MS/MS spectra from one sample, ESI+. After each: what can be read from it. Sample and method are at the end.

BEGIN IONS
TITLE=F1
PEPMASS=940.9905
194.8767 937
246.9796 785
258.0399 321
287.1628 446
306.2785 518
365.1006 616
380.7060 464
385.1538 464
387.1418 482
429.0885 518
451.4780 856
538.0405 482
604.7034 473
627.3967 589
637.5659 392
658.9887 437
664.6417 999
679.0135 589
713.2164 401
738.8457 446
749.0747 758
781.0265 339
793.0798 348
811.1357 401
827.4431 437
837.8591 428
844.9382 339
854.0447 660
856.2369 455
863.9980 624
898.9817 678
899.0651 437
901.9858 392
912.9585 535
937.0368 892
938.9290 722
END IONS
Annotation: Losses from the precursor: C2H4 to 912.9585, C2H2O to 898.9817. No formula scored well. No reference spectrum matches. Observed at 384 s.

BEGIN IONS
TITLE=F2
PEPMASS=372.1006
193.1933 125
200.9631 80
225.0485 133 C13H9N2S+ loss of C5H9NO4
265.0144 54
266.9962 232
267.9964 178
268.9799 403
270.9565 59
270.9717 68
281.0545 94 C15H9N2O4+ loss of C3H9NS
282.0424 89
283.0280 66
285.0100 999
285.0432 116
285.1356 84
286.0068 290
286.9993 229
299.0623 375
299.2215 80
300.0702 101
301.0522 31
303.0159 152
304.0152 106
304.0397 52 C13H10N3O4S+ loss of C5H8
313.0948 79
370.1169 97
END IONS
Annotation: Best ion formula, uncertain: C18H18N3O4S+. Estimated probability 0.68. Observed at 588 s.

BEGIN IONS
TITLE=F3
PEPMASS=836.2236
199.1630 74
201.1247 83
223.0612 170
224.0676 69
225.0432 142
262.1845 97
266.9992 73 C7H7O11+
282.0526 128 C16H10O5+•
285.0096 104 C7H9O12+
299.0585 230
300.0577 94
303.0199 69 C7H11O13+
341.0393 92
355.0702 999
356.0693 214
357.0605 74 C18H13O8+
359.0291 265 C6H15O17+
361.0186 76 C16H9O10+
371.0983 133 C16H19O10+
400.9803 217
401.9827 87
415.0355 289 C12H15O16+
417.0394 69
419.0058 216
419.9952 99
420.0243 71 C10H14NO17+
423.3960 75
429.0962 151 C25H17O7+
474.9956 256
475.9958 77 C15H10NO17+
489.0692 175 C25H15NO10+•
549.0328 86 C19H17O19+
563.0708 158 C17H23O21+
593.0460 79
637.0856 71 C23H25O21+ loss of C14H17N
808.0151 99
END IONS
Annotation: Best ion formula, uncertain: C37H42NO21+. Estimated probability 0.58. Observed at 620 s.

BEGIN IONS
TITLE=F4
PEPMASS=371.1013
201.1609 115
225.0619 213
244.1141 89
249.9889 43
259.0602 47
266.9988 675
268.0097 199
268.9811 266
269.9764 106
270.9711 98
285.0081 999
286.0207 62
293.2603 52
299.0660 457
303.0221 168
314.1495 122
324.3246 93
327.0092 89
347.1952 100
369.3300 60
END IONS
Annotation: Likely siloxane background ion. A better scan would help confirm this. Estimated probability 0.93. Observed at 470 s.

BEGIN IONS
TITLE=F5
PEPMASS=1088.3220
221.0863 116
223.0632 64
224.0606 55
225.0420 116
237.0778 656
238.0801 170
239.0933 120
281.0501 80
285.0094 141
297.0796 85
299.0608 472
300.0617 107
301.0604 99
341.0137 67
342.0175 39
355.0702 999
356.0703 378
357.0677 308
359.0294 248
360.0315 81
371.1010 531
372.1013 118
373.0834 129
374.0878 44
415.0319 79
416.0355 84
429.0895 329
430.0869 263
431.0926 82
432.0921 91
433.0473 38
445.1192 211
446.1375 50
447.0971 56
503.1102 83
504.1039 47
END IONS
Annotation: Likely siloxane background ion. Estimated probability 0.95. Observed at 619 s.

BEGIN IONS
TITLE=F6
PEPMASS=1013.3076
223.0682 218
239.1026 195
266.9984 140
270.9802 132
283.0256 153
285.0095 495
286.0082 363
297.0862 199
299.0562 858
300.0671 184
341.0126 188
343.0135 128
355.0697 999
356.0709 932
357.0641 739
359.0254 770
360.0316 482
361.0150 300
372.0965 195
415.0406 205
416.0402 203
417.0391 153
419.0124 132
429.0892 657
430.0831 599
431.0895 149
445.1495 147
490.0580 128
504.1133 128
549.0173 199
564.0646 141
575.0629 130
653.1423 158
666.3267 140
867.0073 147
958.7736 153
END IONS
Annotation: Likely siloxane background ion. Estimated probability 0.95. Observed at 625 s.

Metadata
MS platform: maXis
Sample: run type: blank; method: C18 reversed phase, ESI, maXis Q-TOF
Project: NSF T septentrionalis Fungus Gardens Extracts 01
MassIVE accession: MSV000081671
